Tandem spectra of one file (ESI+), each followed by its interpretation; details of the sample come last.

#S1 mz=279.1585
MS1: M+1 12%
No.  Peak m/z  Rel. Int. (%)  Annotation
1  57.071  24  C4H9+
2  149.023  100  C8H5O3+ loss of C8H18O
C16H23O4+; most likely C16H22O4 as [M+H]+. No structure assigned. Class: Benzene and substituted derivatives. Confidence 1.00. RT = 12.9 min Energy setting: 30.
Possible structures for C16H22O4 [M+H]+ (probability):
- Dibutyl phthalate, CCCCOC(=O)c1ccccc1C(=O)OCCCC, p=0.30
- Diisobutyl phthalate, CC(C)COC(=O)c1ccccc1C(=O)OCC(C)C, p=0.11
- something else, p=0.59

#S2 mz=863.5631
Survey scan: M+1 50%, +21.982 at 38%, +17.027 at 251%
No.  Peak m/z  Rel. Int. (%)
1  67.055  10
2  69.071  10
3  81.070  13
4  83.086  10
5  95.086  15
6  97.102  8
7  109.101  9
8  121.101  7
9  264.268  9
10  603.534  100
Ion formula C45H84O13P+; adduct and structure open. RT = 13.0 min Energy setting: 30.

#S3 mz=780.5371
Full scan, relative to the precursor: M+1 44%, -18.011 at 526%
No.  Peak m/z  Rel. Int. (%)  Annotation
1  60.082  2
2  86.097  10  C5H12N+
3  125.000  4  C2H6O4P+
4  184.073  100  C5H15NO4P+
5  222.089  2
6  550.350  4
Ion formula probably C40H79NO11P+. This ion alone may not settle the call. Confidence 0.68. RT = 13.0 min Energy setting: 30.

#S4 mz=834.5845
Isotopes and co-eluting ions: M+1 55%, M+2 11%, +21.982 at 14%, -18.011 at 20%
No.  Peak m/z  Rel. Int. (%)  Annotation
1  86.097  9  C5H12N+
2  125.000  4
3  184.073  100  C5H15NO4P+
4  207.998  5
5  222.089  2
A weak lead: PC 36:2;O3, C44H84NO11P, [M+H]+. Confidence 0.51. RT = 13.0 min Energy setting: 30.

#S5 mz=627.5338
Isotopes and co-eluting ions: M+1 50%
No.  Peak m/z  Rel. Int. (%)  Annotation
1  57.071  39  C4H9+
2  67.055  26  C5H7+
3  71.086  33  C5H11+
4  81.070  32  C6H9+
5  85.102  24  C6H13+
6  91.055  33  C7H7+
7  95.086  41  C7H11+
8  119.086  21  C9H11+
9  341.304  89
10  627.534  100  C41H71O4+ precursor
Ion formula probably C41H71O4+. Confidence 0.51. RT = 13.0 min Energy setting: 30.

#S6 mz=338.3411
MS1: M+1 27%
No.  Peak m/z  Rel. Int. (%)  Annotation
1  57.071  28  C4H9+
2  69.071  36  C5H9+
3  81.070  22  C6H9+
4  83.086  45  C6H11+
5  95.086  24  C7H11+
6  97.102  36  C7H13+
7  111.117  22  C8H15+
8  303.304  26
9  321.314  35
10  338.341  100  C22H44NO+ precursor
C22H44NO+; most likely C22H43NO as [M+H]+. No structure assigned. Confidence 0.95. RT = 13.1 min Energy setting: 30.

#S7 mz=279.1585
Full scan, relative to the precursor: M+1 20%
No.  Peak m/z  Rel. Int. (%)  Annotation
1  57.071  25  C4H9+
2  149.023  100  C8H5O3+ loss of C8H18O
C16H23O4+; most likely C16H22O4 as [M+H]+. No structure assigned. Confidence 1.00. RT = 13.1 min Energy setting: 30.
Possible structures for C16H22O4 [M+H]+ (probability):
- Dibutyl phthalate, CCCCOC(=O)c1ccccc1C(=O)OCCCC, p=0.30
- Diisobutyl phthalate, CC(C)COC(=O)c1ccccc1C(=O)OCC(C)C, p=0.11
- something else, p=0.59

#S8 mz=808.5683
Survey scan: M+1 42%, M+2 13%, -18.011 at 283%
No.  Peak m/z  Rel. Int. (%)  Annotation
1  58.066  3
2  59.074  4
3  86.097  8  C5H12N+
4  125.000  4
5  184.073  100  C5H15NO4P+
6  222.089  7  C8H17NO4P+
7  550.349  2
Tentatively CCCCCCCCCCCCCCCC(=O)OCC(COP(=O)([O-])OCC[N+](C)(C)C)OC(=O)CCCCCCCC1OOC(CCCCCCCC)O1 or a related isomer (C42H82NO11P, [M+H]+). Class: Glycerophospholipids. Confidence 0.52. RT = 13.2 min Energy setting: 30.

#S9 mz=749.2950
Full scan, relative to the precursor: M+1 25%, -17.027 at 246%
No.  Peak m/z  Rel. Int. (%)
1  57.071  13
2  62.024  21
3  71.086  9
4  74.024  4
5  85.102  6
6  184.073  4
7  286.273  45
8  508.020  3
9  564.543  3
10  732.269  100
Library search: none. Formula: undetermined. Small ions: 85.102 C6H13+, 71.086 C5H11+. RT = 13.3 min Energy setting: 30.

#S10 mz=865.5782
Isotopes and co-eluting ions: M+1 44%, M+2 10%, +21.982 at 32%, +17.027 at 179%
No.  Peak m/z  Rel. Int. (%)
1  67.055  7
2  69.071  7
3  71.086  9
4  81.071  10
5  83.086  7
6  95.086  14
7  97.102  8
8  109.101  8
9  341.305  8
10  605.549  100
Ion formula C45H86O13P+; adduct and structure open. RT = 13.3 min Energy setting: 30.

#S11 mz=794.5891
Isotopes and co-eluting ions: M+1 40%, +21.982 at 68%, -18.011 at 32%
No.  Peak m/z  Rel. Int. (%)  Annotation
1  58.066  3
2  59.074  3
3  60.082  3
4  86.097  10  C5H12N+
5  125.000  4  C2H6O4P+
6  184.073  100  C5H15NO4P+
7  185.076  3
8  224.104  8
9  238.083  13  C12H14O5+•
10  605.550  4
C42H85NO10P+; most likely C42H84NO10P as [M+H]+. No structure assigned. Confidence 0.76. RT = 13.4 min Energy setting: 30.

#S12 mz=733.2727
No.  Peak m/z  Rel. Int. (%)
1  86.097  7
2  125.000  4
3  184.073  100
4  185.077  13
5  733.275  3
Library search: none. Ranked ion formulas (unconfirmed): C27H50N4O15PS+ 0.23. Small ions: 86.097 C5H12N+. The spectrum may be mixed. RT = 13.5 min Energy setting: 30.

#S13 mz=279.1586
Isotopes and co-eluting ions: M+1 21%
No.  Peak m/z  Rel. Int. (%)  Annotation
1  57.071  24  C4H9+
2  149.023  100  C8H5O3+ loss of C8H18O
3  167.034  2
C16H23O4+; most likely C16H22O4 as [M+H]+. No structure assigned. Class: Benzene and substituted derivatives. Confidence 1.00. RT = 13.5 min Energy setting: 30.
Possible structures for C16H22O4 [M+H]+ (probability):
- Dibutyl phthalate, CCCCOC(=O)c1ccccc1C(=O)OCCCC, p=0.30
- Diisobutyl phthalate, CC(C)COC(=O)c1ccccc1C(=O)OCC(C)C, p=0.11
- something else, p=0.59

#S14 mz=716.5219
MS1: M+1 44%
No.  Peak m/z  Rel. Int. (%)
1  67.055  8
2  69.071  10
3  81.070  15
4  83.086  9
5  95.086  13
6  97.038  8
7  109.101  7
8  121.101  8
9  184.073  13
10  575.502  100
Ion formula C39H75NO8P+; adduct and structure open. RT = 13.6 min Energy setting: 30.

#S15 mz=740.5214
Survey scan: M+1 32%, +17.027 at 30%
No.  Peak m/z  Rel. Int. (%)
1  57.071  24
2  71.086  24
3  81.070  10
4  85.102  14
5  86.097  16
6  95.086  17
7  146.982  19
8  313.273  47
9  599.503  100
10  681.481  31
Ion formula C41H75NO8P+; adduct and structure open. RT = 13.7 min Energy setting: 30.

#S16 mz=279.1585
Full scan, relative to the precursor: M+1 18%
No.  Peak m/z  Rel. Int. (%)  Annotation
1  57.071  25  C4H9+
2  149.023  100  C8H5O3+ loss of C8H18O
3  167.034  2
C16H23O4+; most likely C16H22O4 as [M+H]+. No structure assigned. Confidence 1.00. RT = 13.7 min Energy setting: 30.
Possible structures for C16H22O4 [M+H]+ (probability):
- Dibutyl phthalate, CCCCOC(=O)c1ccccc1C(=O)OCCCC, p=0.30
- Diisobutyl phthalate, CC(C)COC(=O)c1ccccc1C(=O)OCC(C)C, p=0.11
- something else, p=0.59

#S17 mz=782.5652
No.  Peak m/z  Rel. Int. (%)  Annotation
1  57.071  8  C4H9+
2  81.070  8  C6H9+
3  86.097  44  C5H12N+
4  95.086  9  C7H11+
5  146.982  100  C2H5NaO4P+
6  184.073  58
7  577.519  23  C35H70NaO4+
8  599.500  53
9  723.493  42
10  782.565  51  C42H82NNaO8P+ precursor
Ion formula probably C42H82NNaO8P+. Class: Glycerophospholipids. Confidence 0.64. The spectrum may be mixed. RT = 13.8 min Energy setting: 30.

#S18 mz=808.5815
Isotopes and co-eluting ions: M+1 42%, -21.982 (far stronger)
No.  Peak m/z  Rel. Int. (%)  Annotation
1  69.071  4  C5H9+
2  86.097  28  C5H12N+
3  95.086  3
4  125.000  5
5  146.982  43  C2H5NaO4P+
6  184.073  100
7  603.535  8
8  625.515  28
9  749.507  23
10  808.580  25  C44H84NNaO8P+ precursor
Ion formula probably C44H84NNaO8P+. Confidence 0.52. RT = 13.8 min Energy setting: 30.

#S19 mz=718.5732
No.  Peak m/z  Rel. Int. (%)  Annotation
1  57.071  7  C4H9+
2  69.071  6  C5H9+
3  71.086  7  C5H11+
4  81.070  7  C6H9+
5  83.086  6  C6H11+
6  86.097  8  C5H12N+
7  95.086  9  C7H11+
8  109.101  5  C8H13+
9  184.073  100  C5H15NO4P+
10  577.518  75
C40H81NO7P+; most likely C40H80NO7P as [M+H]+. No structure assigned. Class: Glycerophospholipids. A better scan would help confirm this. Confidence 0.91. The spectrum may be mixed. RT = 13.8 min Energy setting: 30.

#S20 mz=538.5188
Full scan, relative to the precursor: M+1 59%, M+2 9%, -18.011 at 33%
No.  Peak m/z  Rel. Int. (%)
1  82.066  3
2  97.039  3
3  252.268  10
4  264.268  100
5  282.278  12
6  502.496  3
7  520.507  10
Ion formula probably C34H68NO3+. The call may need more than this one scan. RT = 13.8 min Energy setting: 30.

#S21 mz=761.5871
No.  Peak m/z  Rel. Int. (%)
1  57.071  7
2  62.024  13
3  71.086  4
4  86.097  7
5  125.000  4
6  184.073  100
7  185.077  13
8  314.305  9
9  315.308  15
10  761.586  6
Lipid PC 34:1 (C42H82NO8P, [M+H]+); chains and positions are not fixed. What was isolated is the M+1 isotope of that ion. Confidence 0.91. The spectrum may be mixed. RT = 13.9 min Energy setting: 30.

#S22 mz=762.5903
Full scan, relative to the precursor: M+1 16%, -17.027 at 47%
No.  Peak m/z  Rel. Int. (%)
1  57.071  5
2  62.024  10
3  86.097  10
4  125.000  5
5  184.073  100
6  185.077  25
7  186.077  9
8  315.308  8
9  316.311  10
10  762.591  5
Lipid PC 34:1 (C42H82NO8P, [M+H]+); chains and positions are not fixed. What was isolated is the M+2 isotope of that ion. Confidence 0.90. RT = 13.9 min Energy setting: 30.

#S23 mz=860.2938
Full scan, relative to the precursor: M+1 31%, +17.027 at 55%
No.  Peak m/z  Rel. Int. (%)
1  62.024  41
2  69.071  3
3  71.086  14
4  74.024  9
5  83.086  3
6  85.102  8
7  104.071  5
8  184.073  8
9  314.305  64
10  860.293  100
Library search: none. Formula: undetermined. Small ions: 104.071 C4H10NO2+, 85.102 C6H13+, 74.024 C2H4NO2+, 71.086 C5H11+, 69.071 C5H9+. RT = 13.9 min Energy setting: 30.

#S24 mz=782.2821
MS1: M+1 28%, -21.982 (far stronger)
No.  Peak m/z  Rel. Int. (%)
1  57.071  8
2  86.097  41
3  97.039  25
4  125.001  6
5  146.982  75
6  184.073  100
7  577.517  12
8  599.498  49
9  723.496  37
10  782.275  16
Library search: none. Formula: undetermined. Small ions: 86.097 C5H12N+. RT = 13.9 min Energy setting: 30.

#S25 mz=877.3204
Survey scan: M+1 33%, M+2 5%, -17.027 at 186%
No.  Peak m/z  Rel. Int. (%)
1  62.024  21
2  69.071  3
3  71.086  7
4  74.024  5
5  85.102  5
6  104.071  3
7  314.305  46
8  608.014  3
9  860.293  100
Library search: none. Formula: undetermined. Small ions: 85.102 C6H13+, 74.024 C2H4NO2+. RT = 13.9 min Energy setting: 30.

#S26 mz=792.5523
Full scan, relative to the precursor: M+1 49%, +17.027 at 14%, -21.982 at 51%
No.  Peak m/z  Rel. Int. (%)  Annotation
1  57.071  15  C4H9+
2  67.055  11  C5H7+
3  71.086  12  C5H11+
4  81.070  11  C6H9+
5  91.055  11  C7H7+
6  95.086  14  C7H11+
7  184.073  52  C5H15NO4P+
8  185.077  12
9  186.078  10
10  651.533  100
Ion formula probably C45H79NO8P+. Confidence 0.85. RT = 14.0 min Energy setting: 30.

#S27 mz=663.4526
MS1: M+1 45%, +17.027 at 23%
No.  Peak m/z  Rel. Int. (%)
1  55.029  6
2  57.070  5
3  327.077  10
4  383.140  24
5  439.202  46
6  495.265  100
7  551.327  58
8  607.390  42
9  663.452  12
Ion formula probably C42H64O4P+. This ion alone may not settle the call. RT = 14.0 min Energy setting: 30.

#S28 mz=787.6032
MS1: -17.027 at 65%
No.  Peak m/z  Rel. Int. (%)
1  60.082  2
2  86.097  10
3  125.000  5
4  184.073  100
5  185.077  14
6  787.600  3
Ion formula C44H85NO8P+; adduct and structure open. What was isolated is the M+1 isotope of that ion. Confidence 0.98. RT = 14.1 min Energy setting: 30.

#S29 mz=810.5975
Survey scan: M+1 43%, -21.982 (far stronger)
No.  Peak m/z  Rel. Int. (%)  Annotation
1  57.071  6  C4H9+
2  69.071  5  C5H9+
3  86.097  41  C5H12N+
4  95.086  7  C7H11+
5  146.982  91  C2H5NaO4P+
6  184.073  100
7  605.550  21  C37H74NaO4+
8  627.531  51
9  751.523  45
10  810.597  57  C44H86NNaO8P+ precursor
Ion formula C44H86NNaO8P+; adduct and structure open. A better scan would help confirm this. Confidence 0.93. RT = 14.1 min Energy setting: 30.

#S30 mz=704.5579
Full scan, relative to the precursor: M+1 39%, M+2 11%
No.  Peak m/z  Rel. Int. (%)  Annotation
1  57.034  19  C3H5O+
2  57.071  41  C4H9+
3  71.086  39  C5H11+
4  83.086  3
5  85.102  29  C6H13+
6  97.037  4
7  99.117  5  C7H15+
8  184.073  6  C5H15NO4P+
9  308.295  5  C20H38NO+
10  563.539  100
Ion formula C39H79NO7P+; adduct and structure open. Confidence 0.97. RT = 14.2 min Energy setting: 30.

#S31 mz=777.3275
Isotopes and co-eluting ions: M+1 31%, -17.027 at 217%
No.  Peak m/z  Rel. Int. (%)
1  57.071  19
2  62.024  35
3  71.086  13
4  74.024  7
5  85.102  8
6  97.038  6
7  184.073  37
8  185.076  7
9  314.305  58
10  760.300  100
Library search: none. Formula: undetermined. Small ions: 85.102 C6H13+, 74.024 C2H4NO2+, 71.086 C5H11+. RT = 14.2 min Energy setting: 30.

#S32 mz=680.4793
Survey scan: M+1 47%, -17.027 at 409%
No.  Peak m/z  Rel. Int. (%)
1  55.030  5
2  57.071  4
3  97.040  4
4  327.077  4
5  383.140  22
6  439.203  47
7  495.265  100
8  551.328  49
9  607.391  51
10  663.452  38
Ion formula C42H67NO4P+; adduct and structure open. RT = 14.2 min Energy setting: 30.

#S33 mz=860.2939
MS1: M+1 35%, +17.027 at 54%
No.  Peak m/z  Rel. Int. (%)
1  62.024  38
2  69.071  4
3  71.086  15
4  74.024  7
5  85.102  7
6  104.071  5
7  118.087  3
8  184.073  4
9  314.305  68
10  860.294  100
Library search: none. Formula: undetermined. Small ions: 104.071 C4H10NO2+, 85.102 C6H13+, 74.024 C2H4NO2+, 71.086 C5H11+. RT = 14.2 min Energy setting: 30.

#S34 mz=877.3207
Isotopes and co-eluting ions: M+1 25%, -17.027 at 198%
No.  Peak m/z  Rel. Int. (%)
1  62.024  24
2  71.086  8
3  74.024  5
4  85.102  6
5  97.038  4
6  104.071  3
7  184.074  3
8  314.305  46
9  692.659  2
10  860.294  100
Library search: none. Formula: undetermined. Small ions: 85.102 C6H13+, 71.086 C5H11+. RT = 14.3 min Energy setting: 30.

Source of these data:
Species: Mus musculus
Acquired on: Thermo Q Exactive Plus Orbitrap
Time: 48 hours after transfection
Strain: N2A Piezo1 knockout cell line
Material: Neuro2A cells
Method: positive ionization, reversed phase lipidomics
Sample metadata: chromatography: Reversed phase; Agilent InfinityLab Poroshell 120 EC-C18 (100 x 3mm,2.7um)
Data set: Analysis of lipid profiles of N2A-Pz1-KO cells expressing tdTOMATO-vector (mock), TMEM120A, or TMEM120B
